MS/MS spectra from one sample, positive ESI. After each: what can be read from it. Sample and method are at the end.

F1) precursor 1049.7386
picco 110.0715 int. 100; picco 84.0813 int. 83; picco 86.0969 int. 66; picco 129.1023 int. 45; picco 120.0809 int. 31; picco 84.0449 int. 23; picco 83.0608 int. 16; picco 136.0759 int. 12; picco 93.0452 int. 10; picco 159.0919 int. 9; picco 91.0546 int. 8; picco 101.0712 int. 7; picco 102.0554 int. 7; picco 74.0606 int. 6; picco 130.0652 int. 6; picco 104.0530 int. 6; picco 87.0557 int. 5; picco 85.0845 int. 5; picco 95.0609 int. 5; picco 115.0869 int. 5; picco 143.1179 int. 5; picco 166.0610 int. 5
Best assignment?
Small ions: 159.0919 C10H11N2+, 130.0652 C9H8N+, 120.0809 C8H10N+, 115.0869 C5H11N2O+, 110.0715 C5H8N3+, 102.0554 C4H8NO2+, 101.0712 C4H9N2O+, 95.0609 C5H7N2+, 93.0452 C5H5N2+, 91.0546 C7H7+, 87.0557 C3H7N2O+, 86.0969 C5H12N+, 84.0813 C5H10N+, 84.0449 C4H6NO+, 83.0608 C4H7N2+, 74.0606 C3H8NO+. Commonly read as 120.0809 (phenylalanine immonium), 110.0715 (histidine immonium), 84.0813 (lysine or pipecolate immonium), though other structures fit. Formula: undetermined. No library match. Retention 5.8 min.

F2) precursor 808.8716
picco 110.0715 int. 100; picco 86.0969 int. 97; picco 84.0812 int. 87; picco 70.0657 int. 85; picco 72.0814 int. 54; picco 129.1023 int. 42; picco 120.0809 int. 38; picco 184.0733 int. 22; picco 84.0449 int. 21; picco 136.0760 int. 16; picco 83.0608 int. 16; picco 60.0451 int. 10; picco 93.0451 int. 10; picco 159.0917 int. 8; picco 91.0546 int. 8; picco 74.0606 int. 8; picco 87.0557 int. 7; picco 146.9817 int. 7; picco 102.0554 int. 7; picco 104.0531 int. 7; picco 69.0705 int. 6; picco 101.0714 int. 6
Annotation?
Small ions: 159.0917 C10H11N2+, 136.0760 C8H10NO+, 120.0809 C8H10N+, 110.0715 C5H8N3+, 102.0554 C4H8NO2+, 101.0714 C4H9N2O+, 93.0451 C5H5N2+, 91.0546 C7H7+, 87.0557 C3H7N2O+, 86.0969 C5H12N+, 84.0812 C5H10N+, 84.0449 C4H6NO+, 83.0608 C4H7N2+, 74.0606 C3H8NO+, 72.0814 C4H10N+, 70.0657 C4H8N+, 69.0705 C5H9+, 60.0451 C2H6NO+. Commonly read as 136.0760 (tyrosine immonium), 120.0809 (phenylalanine immonium), 110.0715 (histidine immonium), though other structures fit. Formula: undetermined. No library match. Retention 5.8 min.

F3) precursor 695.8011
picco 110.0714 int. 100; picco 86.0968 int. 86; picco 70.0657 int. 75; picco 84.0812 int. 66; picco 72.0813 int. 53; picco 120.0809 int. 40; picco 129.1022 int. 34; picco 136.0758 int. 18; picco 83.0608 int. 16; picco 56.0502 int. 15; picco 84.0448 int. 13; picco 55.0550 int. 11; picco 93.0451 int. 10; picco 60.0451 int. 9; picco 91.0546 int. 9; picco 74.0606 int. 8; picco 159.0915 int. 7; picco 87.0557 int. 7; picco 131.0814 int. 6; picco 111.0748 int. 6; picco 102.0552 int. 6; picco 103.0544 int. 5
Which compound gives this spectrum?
Small ions: 159.0915 C10H11N2+, 131.0814 C5H11N2O2+, 120.0809 C8H10N+, 110.0714 C5H8N3+, 103.0544 C8H7+, 102.0552 C4H8NO2+, 93.0451 C5H5N2+, 91.0546 C7H7+, 87.0557 C3H7N2O+, 86.0968 C5H12N+, 84.0812 C5H10N+, 84.0448 C4H6NO+, 83.0608 C4H7N2+, 74.0606 C3H8NO+, 72.0813 C4H10N+, 70.0657 C4H8N+, 60.0451 C2H6NO+, 56.0502 C3H6N+, 55.0550 C4H7+. Commonly read as 120.0809 (phenylalanine immonium), 110.0714 (histidine immonium), 86.0968 (leucine or isoleucine immonium), though other structures fit. Formula: undetermined. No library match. Retention 5.8 min.

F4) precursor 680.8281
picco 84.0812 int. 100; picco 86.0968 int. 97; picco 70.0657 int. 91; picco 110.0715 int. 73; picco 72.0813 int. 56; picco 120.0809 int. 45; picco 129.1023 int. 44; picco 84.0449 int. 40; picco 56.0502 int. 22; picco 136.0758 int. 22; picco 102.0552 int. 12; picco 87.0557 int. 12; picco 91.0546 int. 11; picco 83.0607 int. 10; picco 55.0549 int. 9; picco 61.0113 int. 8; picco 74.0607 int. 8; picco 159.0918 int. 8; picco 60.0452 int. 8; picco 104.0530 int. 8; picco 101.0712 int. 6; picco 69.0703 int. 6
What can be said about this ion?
Small ions: 159.0918 C10H11N2+, 120.0809 C8H10N+, 110.0715 C5H8N3+, 102.0552 C4H8NO2+, 101.0712 C4H9N2O+, 91.0546 C7H7+, 87.0557 C3H7N2O+, 86.0968 C5H12N+, 84.0812 C5H10N+, 84.0449 C4H6NO+, 83.0607 C4H7N2+, 74.0607 C3H8NO+, 72.0813 C4H10N+, 70.0657 C4H8N+, 69.0703 C5H9+, 60.0452 C2H6NO+, 56.0502 C3H6N+, 55.0549 C4H7+. Commonly read as 120.0809 (phenylalanine immonium), 110.0715 (histidine immonium), 84.0812 (lysine or pipecolate immonium), though other structures fit. Formula: undetermined. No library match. Retention 5.9 min.

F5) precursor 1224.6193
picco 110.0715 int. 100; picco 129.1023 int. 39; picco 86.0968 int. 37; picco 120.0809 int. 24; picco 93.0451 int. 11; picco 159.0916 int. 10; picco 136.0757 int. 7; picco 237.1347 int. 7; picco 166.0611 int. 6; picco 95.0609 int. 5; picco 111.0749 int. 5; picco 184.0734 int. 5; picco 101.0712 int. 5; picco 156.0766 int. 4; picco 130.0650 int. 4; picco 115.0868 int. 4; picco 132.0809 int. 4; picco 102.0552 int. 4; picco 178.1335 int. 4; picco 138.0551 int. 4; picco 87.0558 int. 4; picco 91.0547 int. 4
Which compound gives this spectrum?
Small ions: 159.0916 C10H11N2+, 120.0809 C8H10N+, 110.0715 C5H8N3+, 95.0609 C5H7N2+, 93.0451 C5H5N2+, 86.0968 C5H12N+. Commonly read as 120.0809 (phenylalanine immonium), 110.0715 (histidine immonium), though other structures fit. Formula: undetermined. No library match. Retention 5.8 min.

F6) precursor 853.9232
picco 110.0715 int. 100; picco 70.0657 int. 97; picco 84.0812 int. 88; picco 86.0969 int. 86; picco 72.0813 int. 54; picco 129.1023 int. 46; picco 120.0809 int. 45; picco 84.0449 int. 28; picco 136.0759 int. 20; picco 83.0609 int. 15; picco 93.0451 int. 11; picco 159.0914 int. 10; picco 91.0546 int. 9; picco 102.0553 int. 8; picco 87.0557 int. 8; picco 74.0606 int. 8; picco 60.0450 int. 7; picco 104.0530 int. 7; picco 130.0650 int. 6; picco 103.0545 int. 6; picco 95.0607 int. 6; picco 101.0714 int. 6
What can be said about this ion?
Small ions: 159.0914 C10H11N2+, 130.0650 C9H8N+, 120.0809 C8H10N+, 110.0715 C5H8N3+, 103.0545 C8H7+, 102.0553 C4H8NO2+, 101.0714 C4H9N2O+, 95.0607 C5H7N2+, 93.0451 C5H5N2+, 91.0546 C7H7+, 87.0557 C3H7N2O+, 86.0969 C5H12N+, 84.0812 C5H10N+, 84.0449 C4H6NO+, 83.0609 C4H7N2+, 74.0606 C3H8NO+, 72.0813 C4H10N+, 70.0657 C4H8N+, 60.0450 C2H6NO+. Commonly read as 120.0809 (phenylalanine immonium), 110.0715 (histidine immonium), 84.0812 (lysine or pipecolate immonium), though other structures fit. Formula: undetermined. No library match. Retention 5.8 min.

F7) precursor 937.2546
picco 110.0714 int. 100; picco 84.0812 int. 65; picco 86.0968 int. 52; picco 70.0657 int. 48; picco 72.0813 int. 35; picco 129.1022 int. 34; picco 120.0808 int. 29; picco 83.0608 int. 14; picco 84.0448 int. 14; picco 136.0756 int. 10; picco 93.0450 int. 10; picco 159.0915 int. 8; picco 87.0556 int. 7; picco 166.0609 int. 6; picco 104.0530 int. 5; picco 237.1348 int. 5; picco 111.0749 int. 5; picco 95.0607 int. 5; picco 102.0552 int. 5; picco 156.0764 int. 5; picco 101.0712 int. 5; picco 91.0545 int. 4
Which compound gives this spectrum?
Small ions: 159.0915 C10H11N2+, 120.0808 C8H10N+, 110.0714 C5H8N3+, 95.0607 C5H7N2+, 93.0450 C5H5N2+, 87.0556 C3H7N2O+, 86.0968 C5H12N+, 84.0812 C5H10N+, 84.0448 C4H6NO+, 83.0608 C4H7N2+, 72.0813 C4H10N+, 70.0657 C4H8N+. Commonly read as 120.0808 (phenylalanine immonium), 110.0714 (histidine immonium), 86.0968 (leucine or isoleucine immonium), though other structures fit. Formula: undetermined. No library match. Retention 5.8 min.

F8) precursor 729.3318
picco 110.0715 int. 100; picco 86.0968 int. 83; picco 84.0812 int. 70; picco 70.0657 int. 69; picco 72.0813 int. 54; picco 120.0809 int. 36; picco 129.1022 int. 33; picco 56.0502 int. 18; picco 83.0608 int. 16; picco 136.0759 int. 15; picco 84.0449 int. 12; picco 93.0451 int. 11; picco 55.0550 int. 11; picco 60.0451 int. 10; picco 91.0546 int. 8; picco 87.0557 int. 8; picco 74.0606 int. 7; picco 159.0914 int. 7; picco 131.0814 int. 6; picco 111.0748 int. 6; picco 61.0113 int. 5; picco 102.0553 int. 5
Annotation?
Small ions: 159.0914 C10H11N2+, 131.0814 C5H11N2O2+, 120.0809 C8H10N+, 110.0715 C5H8N3+, 102.0553 C4H8NO2+, 93.0451 C5H5N2+, 91.0546 C7H7+, 87.0557 C3H7N2O+, 86.0968 C5H12N+, 84.0812 C5H10N+, 84.0449 C4H6NO+, 83.0608 C4H7N2+, 74.0606 C3H8NO+, 72.0813 C4H10N+, 70.0657 C4H8N+, 60.0451 C2H6NO+, 56.0502 C3H6N+, 55.0550 C4H7+. Commonly read as 120.0809 (phenylalanine immonium), 110.0715 (histidine immonium), 86.0968 (leucine or isoleucine immonium), though other structures fit. Formula: undetermined. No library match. Retention 5.8 min.

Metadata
Species: Golden Syrian hamster
Instrument: Q Exactive Plus
This injection: treatment: antibiotics; health: infected with Leishmania donovani; method: C8 column, positive mode, Q Exactive Plus; material: spleen
Title: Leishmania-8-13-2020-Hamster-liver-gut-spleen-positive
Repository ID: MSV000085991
